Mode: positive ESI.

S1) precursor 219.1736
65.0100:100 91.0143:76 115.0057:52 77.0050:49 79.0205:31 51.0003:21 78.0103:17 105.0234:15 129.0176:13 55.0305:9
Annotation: Ion formula C15H23O+; adduct and structure open. A better scan would help confirm this. Some main peaks are unassigned, so the spectrum may be mixed. tR 1.7 min.

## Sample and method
Sample origin: Antarctic bacteria
MS platform: Agilent QTOF
Run details: treatment: sodium nitroprusside (SNP); medium: CGA
Project: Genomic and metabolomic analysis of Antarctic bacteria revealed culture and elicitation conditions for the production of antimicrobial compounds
